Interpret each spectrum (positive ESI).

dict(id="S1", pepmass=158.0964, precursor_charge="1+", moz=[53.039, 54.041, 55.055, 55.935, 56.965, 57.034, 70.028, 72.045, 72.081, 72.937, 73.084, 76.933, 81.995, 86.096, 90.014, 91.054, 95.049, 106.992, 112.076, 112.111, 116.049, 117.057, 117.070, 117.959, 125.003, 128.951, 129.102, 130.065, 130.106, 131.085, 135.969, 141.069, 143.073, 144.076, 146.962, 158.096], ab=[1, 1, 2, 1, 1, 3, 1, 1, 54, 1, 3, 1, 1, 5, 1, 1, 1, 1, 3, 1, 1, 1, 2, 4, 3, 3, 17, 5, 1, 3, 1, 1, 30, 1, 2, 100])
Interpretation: Best ion formula, uncertain: C11H12N+. RT = 1.9 min

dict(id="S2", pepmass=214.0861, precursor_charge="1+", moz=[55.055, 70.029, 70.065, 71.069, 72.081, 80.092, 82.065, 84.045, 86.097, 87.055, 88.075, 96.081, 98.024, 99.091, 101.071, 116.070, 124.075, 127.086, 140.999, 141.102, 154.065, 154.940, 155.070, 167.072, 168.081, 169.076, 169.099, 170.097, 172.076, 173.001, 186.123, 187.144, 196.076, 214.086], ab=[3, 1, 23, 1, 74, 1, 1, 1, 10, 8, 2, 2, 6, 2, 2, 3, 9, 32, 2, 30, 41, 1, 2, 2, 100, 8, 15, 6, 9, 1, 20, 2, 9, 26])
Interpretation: Composition C13H12NO2+; not identified further. RT = 1.9 min

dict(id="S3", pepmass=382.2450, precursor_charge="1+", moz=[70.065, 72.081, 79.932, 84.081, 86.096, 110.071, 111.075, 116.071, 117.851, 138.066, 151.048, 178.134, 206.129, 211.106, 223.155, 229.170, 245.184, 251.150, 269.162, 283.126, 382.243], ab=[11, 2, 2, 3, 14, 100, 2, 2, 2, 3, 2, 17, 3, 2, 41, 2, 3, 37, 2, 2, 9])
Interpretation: Tentatively CCC(C)C(NC(=O)C(NC(=O)C(N)Cc1cnc[nH]1)C(C)CC)C(=O)O or a related isomer (C18H31N5O4, [M+H]+). Likely class: Polypeptides. RT = 1.9 min.
Peak formulas, by exact mass: m/z 70.065 C4H8N+; m/z 86.096 C5H12N+; m/z 110.071 C5H8N3+; m/z 178.134 C10H16N3+; m/z 223.155 C11H19N4O+; m/z 251.150 C12H19N4O2+; m/z 382.243 C18H32N5O4+ precursor
Possible structures for C18H31N5O4 [M+H]+ (probability): CC(C)CC(NC(=O)C(CC(C)C)NC(=O)C(N)Cc1cnc[nH]1)C(=O)O (16%); CCC(C)C(NC(=O)C(CC(C)C)NC(=O)C(N)Cc1cnc[nH]1)C(=O)O (8%); CCC(C)C(NC(=O)C(NC(=O)C(N)Cc1cnc[nH]1)C(C)CC)C(=O)O (8%); CCC(C)C(NC(=O)C(N)Cc1cnc[nH]1)C(=O)NC(CC(C)C)C(=O)O (6%); none of these (62%)

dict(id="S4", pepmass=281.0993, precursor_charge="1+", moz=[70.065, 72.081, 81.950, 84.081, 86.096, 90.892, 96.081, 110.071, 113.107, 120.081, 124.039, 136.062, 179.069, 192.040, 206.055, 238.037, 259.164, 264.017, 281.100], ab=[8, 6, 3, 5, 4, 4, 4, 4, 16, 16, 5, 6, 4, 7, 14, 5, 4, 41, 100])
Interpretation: Best ion formula, uncertain: C10H13N6O4+. This spectrum alone may not be enough to confirm it. RT = 2.0 min.
Peak formulas, by exact mass: m/z 70.065 C4H8N+; m/z 72.081 C4H10N+; m/z 84.081 C5H10N+; m/z 96.081 C6H10N+; m/z 110.071 C5H8N3+; m/z 124.039 C6H6NO2+; m/z 136.062 C5H6N5+; m/z 179.069 C8H9N3O2+•; m/z 192.040 C8H6N3O3+; m/z 206.055 C7H6N6O2+•; m/z 281.100 C10H13N6O4+ precursor
Possible structures for C10H12N6O4 [M+H]+ (probability): 3-hydroxy-2-(7H-purin-6-ylcarbamoylamino)butanoic acid, CC(O)C(NC(=O)Nc1ncnc2nc[nH]c12)C(=O)O (33%); none of these (67%)

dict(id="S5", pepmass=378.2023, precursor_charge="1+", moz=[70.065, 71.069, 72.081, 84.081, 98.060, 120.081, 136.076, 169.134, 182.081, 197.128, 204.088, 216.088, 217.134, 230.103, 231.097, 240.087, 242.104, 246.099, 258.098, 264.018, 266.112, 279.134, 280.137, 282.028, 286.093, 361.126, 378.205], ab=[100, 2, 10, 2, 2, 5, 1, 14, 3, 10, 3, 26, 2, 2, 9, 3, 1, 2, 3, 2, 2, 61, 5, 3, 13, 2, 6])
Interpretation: Tentatively Val-Pro-Tyr, CC(C)C(N)C(=O)N1CCCC1C(=O)NC(Cc1ccc(O)cc1)C(=O)O or a related isomer (C19H27N3O5, [M+H]+). Likely class: Carboxylic acids and derivatives. RT = 2.0 min.
Peak formulas, by exact mass: m/z 70.065 C4H8N+; m/z 72.081 C4H10N+; m/z 120.081 C8H10N+; m/z 169.134 C9H17N2O+; m/z 197.128 C10H17N2O2+; m/z 231.097 C9H15N2O5+; m/z 279.134 C14H19N2O4+; m/z 378.205 C19H28N3O5+ precursor
Possible structures for C19H27N3O5 [M+H]+ (probability): Val-Pro-Tyr, CC(C)C(N)C(=O)N1CCCC1C(=O)NC(Cc1ccc(O)cc1)C(=O)O (65%); none of these (35%)

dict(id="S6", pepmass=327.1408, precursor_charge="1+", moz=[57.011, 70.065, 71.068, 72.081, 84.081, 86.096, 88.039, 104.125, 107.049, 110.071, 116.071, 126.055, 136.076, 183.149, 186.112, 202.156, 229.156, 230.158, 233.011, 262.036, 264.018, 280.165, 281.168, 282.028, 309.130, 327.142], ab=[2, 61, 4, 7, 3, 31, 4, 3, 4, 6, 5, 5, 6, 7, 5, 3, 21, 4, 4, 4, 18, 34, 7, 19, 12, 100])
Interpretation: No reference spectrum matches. No confident formula. Neutral losses: H2O to 309.130. Small ions: 136.076 C8H10NO+, 126.055 C6H8NO2+, 116.071 C5H10NO2+, 110.071 C5H8N3+, 107.049 C7H7O+, 88.039 C3H6NO2+, 86.096 C5H12N+, 84.081 C5H10N+, 72.081 C4H10N+, 70.065 C4H8N+. Possible markers: 86.096 (leucine or isoleucine immonium), 70.065 (proline immonium). RT = 2.0 min

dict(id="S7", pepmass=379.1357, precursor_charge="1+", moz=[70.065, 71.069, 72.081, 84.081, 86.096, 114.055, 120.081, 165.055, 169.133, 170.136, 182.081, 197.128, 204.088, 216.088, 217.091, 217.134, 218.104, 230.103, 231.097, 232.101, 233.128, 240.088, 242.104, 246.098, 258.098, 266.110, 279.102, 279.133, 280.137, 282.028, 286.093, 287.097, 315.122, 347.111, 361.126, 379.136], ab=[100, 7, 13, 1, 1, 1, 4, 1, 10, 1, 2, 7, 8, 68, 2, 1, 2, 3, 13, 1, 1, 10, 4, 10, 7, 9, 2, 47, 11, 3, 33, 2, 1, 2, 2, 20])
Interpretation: Likely formula C15H18N6O6 ([M+H]+, ion C15H19N6O6+). This scan alone may not settle the call. RT = 2.0 min.
Peak formulas, by exact mass: m/z 70.065 C4H8N+; m/z 72.081 C4H10N+; m/z 204.088 C9H10N5O+; m/z 216.088 C10H10N5O+; m/z 231.097 C9H15N2O5+; m/z 240.088 C12H10N5O+; m/z 258.098 C12H12N5O2+; m/z 286.093 C13H12N5O3+; m/z 379.136 C15H19N6O6+ precursor
Possible structures for C15H18N6O6 [M+H]+ (probability): COC(=O)NC(C(=O)O)C(O)Cc1c(C)nc2n(C)c3nc[nH]c3c(=O)n12 (in silico) (18%); none of these (82%)

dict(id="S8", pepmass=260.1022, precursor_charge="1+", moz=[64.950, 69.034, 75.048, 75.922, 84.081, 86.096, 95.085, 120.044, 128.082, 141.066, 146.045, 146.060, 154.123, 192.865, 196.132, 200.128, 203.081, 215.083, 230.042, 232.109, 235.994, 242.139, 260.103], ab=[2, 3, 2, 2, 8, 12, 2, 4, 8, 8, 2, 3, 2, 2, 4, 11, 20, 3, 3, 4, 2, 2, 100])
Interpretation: Best ion formula, uncertain: C13H14N3O3+. RT = 2.0 min.
Peak formulas, by exact mass: m/z 69.034 C4H5O+; m/z 84.081 C5H10N+; m/z 95.085 C7H11+; m/z 120.044 C7H6NO+; m/z 128.082 C5H10N3O+; m/z 141.066 C6H9N2O2+; m/z 146.060 C9H8NO+; m/z 203.081 C11H11N2O2+; m/z 232.109 C12H14N3O2+; m/z 260.103 C13H14N3O3+ precursor
Possible structures for C13H13N3O3 [M+H]+ (probability): Cn1c(C(=O)Nc2ccccc2)cc(=O)n(C)c1=O (in silico) (12%); none of these (88%)

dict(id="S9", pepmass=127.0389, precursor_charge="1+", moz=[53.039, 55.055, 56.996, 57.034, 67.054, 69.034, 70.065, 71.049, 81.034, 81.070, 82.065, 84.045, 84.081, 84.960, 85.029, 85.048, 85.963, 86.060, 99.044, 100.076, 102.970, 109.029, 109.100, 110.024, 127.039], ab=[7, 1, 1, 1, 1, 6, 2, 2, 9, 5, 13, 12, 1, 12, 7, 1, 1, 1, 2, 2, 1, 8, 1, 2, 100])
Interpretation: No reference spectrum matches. No confident formula. Neutral losses: H2O to 109.029, C2H2O to 85.029, CH2O2 to 81.034, C2H2O3 to 53.039. Small ions: 109.029 C6H5O2+, 99.044 C5H7O2+, 85.029 C4H5O2+, 81.034 C5H5O+, 71.049 C4H7O+, 69.034 C4H5O+, 67.054 C5H7+, 57.034 C3H5O+, 53.039 C4H5+. RT = 2.0 min

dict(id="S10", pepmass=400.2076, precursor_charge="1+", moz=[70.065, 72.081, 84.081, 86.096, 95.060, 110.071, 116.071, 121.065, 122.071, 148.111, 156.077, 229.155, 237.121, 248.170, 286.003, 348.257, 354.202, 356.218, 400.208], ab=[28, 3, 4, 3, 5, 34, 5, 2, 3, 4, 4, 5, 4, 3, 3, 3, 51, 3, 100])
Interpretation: Likely formula C18H29N3O7 ([M+H]+, ion C18H30N3O7+). This scan alone may not settle the call. RT = 2.0 min.
Peak formulas, by exact mass: m/z 70.065 C4H8N+; m/z 72.081 C4H10N+; m/z 84.081 C5H10N+; m/z 86.096 C5H12N+; m/z 95.060 C5H7N2+; m/z 110.071 C5H8N3+; m/z 116.071 C5H10NO2+; m/z 121.065 C8H9O+; m/z 122.071 C6H8N3+; m/z 148.111 C10H14N+; m/z 156.077 C6H10N3O2+; m/z 229.155 C11H21N2O3+; m/z 354.202 C17H28N3O5+; m/z 356.218 C17H30N3O5+; m/z 400.208 C18H30N3O7+ precursor
Possible structures for C18H29N3O7 [M+H]+ (probability): O=C(CCCCCCCC(=O)OCC(O)CO)NC(Cc1cnc[nH]1)C(=O)O (in silico) (9%); CCC(CO)(CO)COC(=O)CCCCC(=O)NC(Cc1cnc[nH]1)C(=O)O (in silico) (3%); none of these (88%)

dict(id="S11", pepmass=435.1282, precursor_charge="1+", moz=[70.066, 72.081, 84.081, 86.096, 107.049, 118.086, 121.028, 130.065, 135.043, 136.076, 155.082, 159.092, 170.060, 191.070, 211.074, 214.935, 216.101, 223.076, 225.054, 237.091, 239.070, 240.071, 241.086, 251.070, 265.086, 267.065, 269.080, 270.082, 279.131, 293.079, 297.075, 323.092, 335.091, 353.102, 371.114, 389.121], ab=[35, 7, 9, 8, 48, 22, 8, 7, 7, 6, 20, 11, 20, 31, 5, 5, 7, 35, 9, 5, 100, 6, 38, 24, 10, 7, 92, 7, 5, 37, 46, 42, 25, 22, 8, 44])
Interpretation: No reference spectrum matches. No confident formula. Small ions: 159.092 C10H11N2+, 155.082 C7H11N2O2+, 136.076 C8H10NO+, 130.065 C9H8N+, 118.086 C5H12NO2+, 107.049 C7H7O+, 86.096 C5H12N+, 84.081 C5H10N+, 72.081 C4H10N+, 70.066 C4H8N+. Possible markers: 70.066 (proline immonium). RT = 2.0 min

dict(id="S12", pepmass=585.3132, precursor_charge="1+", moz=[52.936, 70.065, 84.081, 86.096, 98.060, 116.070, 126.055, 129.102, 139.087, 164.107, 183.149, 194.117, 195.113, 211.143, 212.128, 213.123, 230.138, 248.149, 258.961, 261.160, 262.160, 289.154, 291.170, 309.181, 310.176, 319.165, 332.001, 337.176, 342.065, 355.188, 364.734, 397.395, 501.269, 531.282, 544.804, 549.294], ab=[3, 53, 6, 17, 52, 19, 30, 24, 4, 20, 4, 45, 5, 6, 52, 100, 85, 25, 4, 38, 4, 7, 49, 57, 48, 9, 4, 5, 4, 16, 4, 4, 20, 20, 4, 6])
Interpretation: Likely formula C27H44N4O10 ([M+H]+, ion C27H45N4O10+). RT = 2.0 min.
Peak formulas, by exact mass: m/z 70.065 C4H8N+; m/z 84.081 C5H10N+; m/z 86.096 C5H12N+; m/z 98.060 C5H8NO+; m/z 116.070 C5H10NO2+; m/z 126.055 C6H8NO2+; m/z 129.102 C6H13N2O+; m/z 139.087 C7H11N2O+; m/z 164.107 C10H14NO+; m/z 183.149 C10H19N2O+; m/z 194.117 C11H16NO2+; m/z 195.113 C10H15N2O2+; m/z 211.143 C11H19N2O2+; m/z 212.128 C11H18NO3+; m/z 213.123 C10H17N2O3+; m/z 230.138 C11H20NO4+; m/z 248.149 C11H22NO5+; m/z 261.160 C15H21N2O2+; m/z 289.154 C16H21N2O3+; m/z 291.170 C16H23N2O3+; m/z 309.181 C16H25N2O4+; m/z 310.176 C15H24N3O4+; m/z 319.165 C17H23N2O4+; m/z 337.176 C17H25N2O5+; m/z 355.188 C17H27N2O6+; m/z 501.269 C25H41O10+; m/z 531.282 C27H39N4O7+
Possible structures for C27H44N4O10 [M+H]+ (probability): CC(C)CC(NCC(=O)C(O)C(O)C(O)CO)C(=O)N1CCCC1C(=O)N1CCCC1C(=O)N1CCCC1C(=O)O (in silico) (11%); CCC(C)C(NCC(=O)C(O)C(O)C(O)CO)C(=O)N1CCCC1C(=O)N1CCCC1C(=O)N1CCCC1C(=O)O (in silico) (3%); none of these (86%)

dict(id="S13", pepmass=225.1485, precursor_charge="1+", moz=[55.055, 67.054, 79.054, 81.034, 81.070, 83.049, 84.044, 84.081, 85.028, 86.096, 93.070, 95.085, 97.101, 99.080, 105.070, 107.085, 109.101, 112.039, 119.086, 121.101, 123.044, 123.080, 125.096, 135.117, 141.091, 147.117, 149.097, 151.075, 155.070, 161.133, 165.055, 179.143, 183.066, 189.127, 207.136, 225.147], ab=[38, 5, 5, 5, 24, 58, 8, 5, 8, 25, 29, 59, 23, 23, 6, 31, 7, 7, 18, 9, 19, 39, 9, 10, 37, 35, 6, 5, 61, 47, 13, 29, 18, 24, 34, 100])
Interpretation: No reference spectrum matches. No confident formula. Neutral losses: 2 H2O to 189.127, CH2O2 to 179.143, CH2O2 + H2O to 161.133. Small ions: 161.133 C12H17+, 155.070 C8H11O3+, 149.097 C10H13O+, 147.117 C11H15+, 141.091 C8H13O2+, 135.117 C10H15+, 125.096 C8H13O+, 123.080 C8H11O+, 123.044 C7H7O2+, 121.101 C9H13+, 119.086 C9H11+, 109.101 C8H13+, 107.085 C8H11+, 105.070 C8H9+, 99.080 C6H11O+, 97.101 C7H13+, 95.085 C7H11+, 93.070 C7H9+, 86.096 C5H12N+, 85.028 C4H5O2+, 83.049 C5H7O+, 81.070 C6H9+, 81.034 C5H5O+, 79.054 C6H7+, 67.054 C5H7+, 55.055 C4H7+. Possible markers: 86.096 (leucine or isoleucine immonium). RT = 2.0 min

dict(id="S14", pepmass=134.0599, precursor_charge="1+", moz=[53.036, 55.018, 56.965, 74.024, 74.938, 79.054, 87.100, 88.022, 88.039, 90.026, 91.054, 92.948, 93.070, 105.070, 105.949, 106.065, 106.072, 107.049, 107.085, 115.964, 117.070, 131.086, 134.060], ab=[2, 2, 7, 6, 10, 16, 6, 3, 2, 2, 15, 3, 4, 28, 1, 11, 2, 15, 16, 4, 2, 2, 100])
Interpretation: Likely formula C8H7NO ([M+H]+, ion C8H8NO+). RT = 2.0 min

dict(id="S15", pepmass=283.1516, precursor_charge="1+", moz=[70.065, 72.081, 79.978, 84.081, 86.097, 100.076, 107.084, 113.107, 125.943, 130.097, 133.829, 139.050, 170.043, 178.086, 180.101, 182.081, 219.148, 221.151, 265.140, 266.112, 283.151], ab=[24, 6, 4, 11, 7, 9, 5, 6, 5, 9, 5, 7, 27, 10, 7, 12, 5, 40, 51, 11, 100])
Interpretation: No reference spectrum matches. No confident formula. Small ions: 130.097 C5H12N3O+, 113.107 C6H13N2+, 100.076 C5H10NO+, 86.097 C5H12N+, 84.081 C5H10N+, 72.081 C4H10N+, 70.065 C4H8N+. Possible markers: 84.081 (lysine or pipecolate immonium), 70.065 (proline immonium). RT = 2.0 min

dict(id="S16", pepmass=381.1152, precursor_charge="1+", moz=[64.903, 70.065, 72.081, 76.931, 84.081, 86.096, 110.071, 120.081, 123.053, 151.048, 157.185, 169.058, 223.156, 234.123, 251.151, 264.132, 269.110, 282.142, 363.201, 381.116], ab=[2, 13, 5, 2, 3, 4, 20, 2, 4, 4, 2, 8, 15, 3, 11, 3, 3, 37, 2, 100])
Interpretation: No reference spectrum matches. No confident formula. Small ions: 120.081 C8H10N+, 110.071 C5H8N3+, 86.096 C5H12N+, 84.081 C5H10N+, 72.081 C4H10N+, 70.065 C4H8N+. Possible markers: 110.071 (histidine immonium), 70.065 (proline immonium). RT = 2.1 min

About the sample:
Organism or sample type: Homo sapiens
Mass spectrometer: Q Exactive
Preparation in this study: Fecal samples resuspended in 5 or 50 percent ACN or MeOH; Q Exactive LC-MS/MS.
Material: feces
Extract: 5% methanol
Dataset: Fecal characterization test dataset
MassIVE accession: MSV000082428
